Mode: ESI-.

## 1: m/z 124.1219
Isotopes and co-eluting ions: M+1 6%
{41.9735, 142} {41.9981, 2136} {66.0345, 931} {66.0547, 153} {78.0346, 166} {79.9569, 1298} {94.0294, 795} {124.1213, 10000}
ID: No confident formula. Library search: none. Elutes at 7.9 min. Energy setting: 35.

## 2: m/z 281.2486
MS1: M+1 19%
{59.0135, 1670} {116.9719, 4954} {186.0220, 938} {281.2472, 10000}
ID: Tentative composition C18H33O2-. Elutes at 7.9 min. Energy setting: 35.

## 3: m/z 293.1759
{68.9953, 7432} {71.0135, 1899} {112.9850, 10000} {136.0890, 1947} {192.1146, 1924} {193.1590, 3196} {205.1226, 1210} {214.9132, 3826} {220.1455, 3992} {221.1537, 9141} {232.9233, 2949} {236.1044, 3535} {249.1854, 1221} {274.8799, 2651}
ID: C17H25O4-; most likely C17H26O4 as [M-H]-. No structure assigned. Much of the strong signal is not assigned to this ion. The spectrum may be mixed. Elutes at 7.9 min. Energy setting: 35.

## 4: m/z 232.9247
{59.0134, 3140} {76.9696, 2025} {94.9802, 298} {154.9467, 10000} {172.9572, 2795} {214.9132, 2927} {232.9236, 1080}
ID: Reads as inorganic or metal-containing ion. Elutes at 8.0 min. Energy setting: 35.

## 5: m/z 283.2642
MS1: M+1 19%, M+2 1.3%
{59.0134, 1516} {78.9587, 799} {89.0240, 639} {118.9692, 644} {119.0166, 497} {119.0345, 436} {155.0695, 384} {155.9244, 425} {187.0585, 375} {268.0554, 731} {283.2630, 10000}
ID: C18H35O2-; most likely C18H36O2 as [M-H]-. No structure assigned. Elutes at 7.8 min. Energy setting: 35.

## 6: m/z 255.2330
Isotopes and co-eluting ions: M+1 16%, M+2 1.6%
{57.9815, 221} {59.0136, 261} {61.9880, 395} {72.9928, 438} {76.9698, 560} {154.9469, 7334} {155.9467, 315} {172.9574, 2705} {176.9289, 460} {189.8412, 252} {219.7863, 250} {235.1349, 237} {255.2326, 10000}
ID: Composition C16H31O2-; not identified further. Much of the strong signal is not assigned to this ion. Elutes at 7.9 min. Energy setting: 35.

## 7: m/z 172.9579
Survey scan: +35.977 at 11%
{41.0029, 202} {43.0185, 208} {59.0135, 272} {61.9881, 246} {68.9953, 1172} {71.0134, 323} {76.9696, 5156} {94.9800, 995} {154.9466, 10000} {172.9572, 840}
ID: Reads as inorganic or metal-containing ion. Elutes at 7.9 min. Energy setting: 35.

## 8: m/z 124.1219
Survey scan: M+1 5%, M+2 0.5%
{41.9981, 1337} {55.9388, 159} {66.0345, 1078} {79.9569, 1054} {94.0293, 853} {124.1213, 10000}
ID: No confident formula. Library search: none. Elutes at 8.0 min. Energy setting: 35.

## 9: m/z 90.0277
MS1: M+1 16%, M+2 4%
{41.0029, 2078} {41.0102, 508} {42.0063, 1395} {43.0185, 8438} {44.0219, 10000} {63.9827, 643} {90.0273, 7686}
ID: Composition C3H5O3-; not identified further. The selected precursor is its M+1 isotope peak. Elutes at 7.8 min. Energy setting: 35.

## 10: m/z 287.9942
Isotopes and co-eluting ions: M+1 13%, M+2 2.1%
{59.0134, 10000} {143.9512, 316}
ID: Low-mass fragments fit 59.0134 C2H3O2-. Ranked ion formulas (unconfirmed): C8H8N3O5P2- (93% of fragment height). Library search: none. Elutes at 7.9 min. Energy setting: 35.

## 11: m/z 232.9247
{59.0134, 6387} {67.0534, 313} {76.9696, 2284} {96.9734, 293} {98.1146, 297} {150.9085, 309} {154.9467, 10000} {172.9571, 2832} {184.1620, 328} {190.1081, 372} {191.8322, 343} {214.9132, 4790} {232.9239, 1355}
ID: Reads as inorganic or metal-containing ion. Elutes at 7.8 min. Energy setting: 35.

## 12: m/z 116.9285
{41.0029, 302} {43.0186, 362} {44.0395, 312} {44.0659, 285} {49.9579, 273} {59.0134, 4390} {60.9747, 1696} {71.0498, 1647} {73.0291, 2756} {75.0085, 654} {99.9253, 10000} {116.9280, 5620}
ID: No confident formula. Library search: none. The spectrum may be mixed. Elutes at 7.9 min. Energy setting: 35.

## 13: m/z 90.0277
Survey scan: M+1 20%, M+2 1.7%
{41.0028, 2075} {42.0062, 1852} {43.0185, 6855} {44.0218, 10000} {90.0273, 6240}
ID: Composition C3H5O3-; not identified further. The selected precursor is its M+1 isotope peak. Elutes at 7.9 min. Energy setting: 35.

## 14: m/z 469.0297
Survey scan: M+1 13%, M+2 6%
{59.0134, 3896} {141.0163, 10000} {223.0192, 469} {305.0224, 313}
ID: Likely salt cluster ion: C12H18O12Na5-. Elutes at 7.9 min. Energy setting: 35.

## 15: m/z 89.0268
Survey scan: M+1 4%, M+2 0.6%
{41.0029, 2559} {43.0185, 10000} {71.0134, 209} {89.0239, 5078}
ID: No confident formula. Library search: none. Elutes at 7.9 min. Energy setting: 35.

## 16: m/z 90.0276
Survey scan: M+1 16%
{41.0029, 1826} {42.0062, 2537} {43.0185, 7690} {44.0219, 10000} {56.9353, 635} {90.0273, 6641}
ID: Composition C3H5O3-; not identified further. The selected precursor is its M+1 isotope peak. Elutes at 8.0 min. Energy setting: 35.

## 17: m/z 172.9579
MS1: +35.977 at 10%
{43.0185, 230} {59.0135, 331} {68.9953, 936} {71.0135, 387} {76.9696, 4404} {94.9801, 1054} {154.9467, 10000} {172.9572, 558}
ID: Reads as inorganic or metal-containing ion. Elutes at 7.8 min. Energy setting: 35.

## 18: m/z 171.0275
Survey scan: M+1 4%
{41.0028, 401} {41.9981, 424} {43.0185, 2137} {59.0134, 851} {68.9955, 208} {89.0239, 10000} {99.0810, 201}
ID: [M-H+HCOONa]- of C4H8O3; best candidate, uncertain: 3-hydroxybutyric acid, CC(O)CC(=O)O. This ion alone may not settle the call. Elutes at 7.9 min. Energy setting: 35.
Annotated peaks: 41.0028: C2HO- | 43.0185: C2H3O- | 59.0134: C2H3O2- | 89.0239: C3H5O3- (C2H3NaO2 lost)

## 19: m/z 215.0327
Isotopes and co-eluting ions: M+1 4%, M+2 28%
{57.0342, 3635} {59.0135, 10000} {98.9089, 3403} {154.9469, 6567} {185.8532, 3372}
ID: Tentative composition C5H12O7P-. Elutes at 7.8 min. Energy setting: 35.
Annotated peaks: 57.0342: C3H5O- | 59.0135: C2H3O2-

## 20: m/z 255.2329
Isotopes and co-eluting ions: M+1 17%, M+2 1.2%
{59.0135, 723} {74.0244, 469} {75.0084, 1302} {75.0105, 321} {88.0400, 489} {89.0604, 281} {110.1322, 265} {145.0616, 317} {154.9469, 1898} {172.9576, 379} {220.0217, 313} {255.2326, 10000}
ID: Composition C16H31O2-; not identified further. Elutes at 8.0 min. Energy setting: 35.

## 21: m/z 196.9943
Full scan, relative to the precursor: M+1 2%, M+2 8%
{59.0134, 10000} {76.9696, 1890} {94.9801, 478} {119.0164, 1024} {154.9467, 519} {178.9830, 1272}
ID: Neutral losses: H2O to 178.9830. Ranked ion formulas (unconfirmed): C5H9O4S2- (88% of fragment height). If right, neutral C5H10O4S2, [M-H]-. Under C5H9O4S2-: main product ions: 178.9830 C5H7O3S2-, 154.9467 C2H3O4S2-, 119.0164 C4H7O2S-, 94.9801 CH3O3S-, 76.9696 CHO2S-, 59.0134 C2H3O2-. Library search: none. Elutes at 7.9 min. Energy setting: 35.

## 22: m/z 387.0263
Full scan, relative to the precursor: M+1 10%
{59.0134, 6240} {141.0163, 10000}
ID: Likely salt cluster ion: C10H15O10Na4-. Elutes at 7.9 min. Energy setting: 35.

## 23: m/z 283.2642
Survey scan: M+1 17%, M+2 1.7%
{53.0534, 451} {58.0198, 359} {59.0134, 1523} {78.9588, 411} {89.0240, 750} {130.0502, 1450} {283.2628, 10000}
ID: Tentatively the lipid FA 18:0 (C18H36O2, [M-H]-). Elutes at 7.9 min. Energy setting: 35.

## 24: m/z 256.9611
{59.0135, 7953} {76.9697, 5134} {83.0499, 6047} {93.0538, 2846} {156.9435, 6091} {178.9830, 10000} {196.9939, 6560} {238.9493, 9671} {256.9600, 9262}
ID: Reads as inorganic or metal-containing ion. The spectrum may be mixed. Elutes at 7.9 min. Energy setting: 35.

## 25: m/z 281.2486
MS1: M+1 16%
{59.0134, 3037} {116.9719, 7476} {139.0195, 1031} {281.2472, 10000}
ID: Tentative composition C18H33O2-. Elutes at 7.8 min. Energy setting: 35.

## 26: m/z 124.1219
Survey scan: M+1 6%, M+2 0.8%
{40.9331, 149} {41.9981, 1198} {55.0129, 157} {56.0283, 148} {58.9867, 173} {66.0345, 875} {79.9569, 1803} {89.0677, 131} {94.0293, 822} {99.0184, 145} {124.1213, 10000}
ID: No confident formula. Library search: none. Elutes at 7.9 min. Energy setting: 35.

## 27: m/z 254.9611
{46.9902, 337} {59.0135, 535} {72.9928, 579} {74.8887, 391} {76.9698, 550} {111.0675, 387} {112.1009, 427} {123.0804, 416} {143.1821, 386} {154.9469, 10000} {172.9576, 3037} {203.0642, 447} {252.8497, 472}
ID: Reads as inorganic or metal-containing ion. The spectrum may be mixed. Elutes at 7.8 min. Energy setting: 35.

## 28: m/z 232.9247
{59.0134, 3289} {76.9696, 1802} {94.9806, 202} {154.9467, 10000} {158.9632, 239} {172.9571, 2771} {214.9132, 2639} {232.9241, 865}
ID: Reads as inorganic or metal-containing ion. Elutes at 7.9 min. Energy setting: 35.

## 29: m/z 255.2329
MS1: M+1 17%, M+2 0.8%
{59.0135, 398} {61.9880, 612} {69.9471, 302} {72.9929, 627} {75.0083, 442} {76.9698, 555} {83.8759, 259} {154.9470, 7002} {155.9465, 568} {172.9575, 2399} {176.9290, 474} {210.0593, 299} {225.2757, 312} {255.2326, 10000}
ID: Composition C16H31O2-; not identified further. Elutes at 7.8 min. Energy setting: 35.

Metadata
Organism: Homo sapiens
Mass spectrometer: Thermo Orbitrap Fusion Lumos Tribrid
Material: bone marrow serum
Treatment: CD19 CAR T cell therapy
Method: HILIC negative
Time: day 28 after CAR T infusion
Clinical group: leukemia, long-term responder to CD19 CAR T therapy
Sample: outcome: Long-term responders
Project: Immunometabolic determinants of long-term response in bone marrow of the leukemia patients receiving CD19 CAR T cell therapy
